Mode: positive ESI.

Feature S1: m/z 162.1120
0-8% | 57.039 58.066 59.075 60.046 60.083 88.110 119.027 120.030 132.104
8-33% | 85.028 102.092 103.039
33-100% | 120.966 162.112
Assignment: Ion formula C7H16NO3+; adduct and structure open. Eluted at 0.4 min.

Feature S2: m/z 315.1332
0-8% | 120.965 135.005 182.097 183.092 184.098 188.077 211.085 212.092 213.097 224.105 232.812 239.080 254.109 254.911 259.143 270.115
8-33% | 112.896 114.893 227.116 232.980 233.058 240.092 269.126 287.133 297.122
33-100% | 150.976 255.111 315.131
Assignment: Ion formula C17H19N2O4+; adduct and structure open. A better scan would help confirm this. Eluted at 0.4 min.

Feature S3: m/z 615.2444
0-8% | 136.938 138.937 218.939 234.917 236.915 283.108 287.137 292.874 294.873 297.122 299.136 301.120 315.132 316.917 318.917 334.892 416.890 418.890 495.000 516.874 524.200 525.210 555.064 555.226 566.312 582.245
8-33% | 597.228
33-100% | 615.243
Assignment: Ion formula C33H35N4O8+; adduct and structure open. A better scan would help confirm this. Eluted at 0.4 min.

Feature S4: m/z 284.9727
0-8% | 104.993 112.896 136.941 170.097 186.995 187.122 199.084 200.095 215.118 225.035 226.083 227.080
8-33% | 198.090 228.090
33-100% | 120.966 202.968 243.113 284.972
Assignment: Likely salt cluster ion: C6H9O6Na3K+. Eluted at 0.4 min.

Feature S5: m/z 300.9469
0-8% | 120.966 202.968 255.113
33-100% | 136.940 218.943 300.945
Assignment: Reads as inorganic or metal-containing ion. Eluted at 0.4 min.

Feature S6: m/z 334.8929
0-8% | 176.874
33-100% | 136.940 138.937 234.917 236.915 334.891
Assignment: Reads as inorganic or metal-containing ion. Eluted at 0.4 min.

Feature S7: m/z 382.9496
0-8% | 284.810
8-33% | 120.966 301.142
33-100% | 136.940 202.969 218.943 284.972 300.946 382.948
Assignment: Reads as inorganic or metal-containing ion. Eluted at 0.4 min.

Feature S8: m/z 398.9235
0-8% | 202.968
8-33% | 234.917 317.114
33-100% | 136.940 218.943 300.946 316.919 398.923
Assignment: Reads as inorganic or metal-containing ion. Eluted at 0.4 min.

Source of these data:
Organism: Homo sapiens
Clinical group: fatty liver disease (NAFLD)
Method: positive mode QTOF
Time: 12 months
Treatment: subcutaneous leptin
Material: serum
Dataset: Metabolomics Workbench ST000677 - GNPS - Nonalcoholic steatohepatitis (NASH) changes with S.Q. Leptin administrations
Keywords: Metabolomics Workbench, ST000677, MS analysis
